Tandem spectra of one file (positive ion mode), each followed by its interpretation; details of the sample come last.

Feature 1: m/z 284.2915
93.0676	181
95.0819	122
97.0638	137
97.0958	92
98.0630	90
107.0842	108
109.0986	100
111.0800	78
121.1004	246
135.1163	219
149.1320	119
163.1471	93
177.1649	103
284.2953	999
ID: Tentative composition C18H38NO+. Observed at 10.3 min.

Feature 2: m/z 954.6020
95.0834	86
137.1312	59	C10H17+
147.1125	67
233.2330	59
243.2127	82	C18H27+
259.2017	142
261.2229	331	C18H29O+
333.2427	90	C21H33O3+
335.2585	999	C21H35O3+
336.2625	278
337.2670	87
595.4731	70
613.4804	169
681.3460	132
ID: Tentative composition C51H89NO13P+. Observed at 11.6 min.

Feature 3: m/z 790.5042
184.0730	602	C5H15NO4P+
185.0752	73
219.1748	882	C15H23O+
220.1783	95
275.1997	455	C18H27O2+
276.2013	97
335.2579	999	C21H35O3+
336.2580	101
349.2388	196	C21H33O4+
609.4492	367
610.4589	177
787.1511	100
788.1410	112
788.5466	72
ID: A weak lead: PS O-38:8, C44H72NO9P, [M+H]+. Observed at 10.7 min.

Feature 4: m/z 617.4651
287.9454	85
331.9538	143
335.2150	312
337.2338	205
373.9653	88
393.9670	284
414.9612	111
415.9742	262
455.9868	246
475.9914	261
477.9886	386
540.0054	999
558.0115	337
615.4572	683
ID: Tentative composition C36H64NaO6+. The selected precursor is its M+2 isotope peak. Observed at 11.4 min.

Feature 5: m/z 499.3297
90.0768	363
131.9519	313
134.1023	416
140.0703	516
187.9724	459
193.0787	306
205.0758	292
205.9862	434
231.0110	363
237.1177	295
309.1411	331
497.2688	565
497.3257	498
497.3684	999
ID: Tentative composition C24H50O8P+. The selected precursor is its M+2 isotope peak. Observed at 9.2 min.

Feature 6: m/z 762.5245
107.0812	85
108.0801	91	C7H10N+
110.0979	103	C7H12N+
126.0834	78
136.0784	95
138.0910	245	C8H12NO+
142.0847	78	C7H12NO2+
154.0844	188	C8H12NO2+
165.0916	90	C10H13O2+
172.0944	86
184.0737	999
185.0764	98
350.3043	179	C22H40NO2+
410.3229	126	C24H44NO4+
ID: Tentative composition C40H77NO10P+. This scan alone may not settle the call. Observed at 11.2 min.

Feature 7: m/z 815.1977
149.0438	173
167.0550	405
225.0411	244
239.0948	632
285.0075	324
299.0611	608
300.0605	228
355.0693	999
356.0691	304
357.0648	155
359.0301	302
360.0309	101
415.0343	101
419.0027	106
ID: Likely siloxane background ion. Observed at 14.3 min.

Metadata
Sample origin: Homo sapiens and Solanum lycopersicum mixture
Mass spectrometer: maXis
Preparation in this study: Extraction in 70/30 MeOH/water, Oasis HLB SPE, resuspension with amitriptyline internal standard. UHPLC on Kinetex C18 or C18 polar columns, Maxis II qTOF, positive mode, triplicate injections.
Run details: serum percent: 25; extract: 70/30 methanol/water, SPE Oasis HLB; material: mixture of human serum (NIST SRM 1950), human fecal extracts and tomato seedling extract
Title: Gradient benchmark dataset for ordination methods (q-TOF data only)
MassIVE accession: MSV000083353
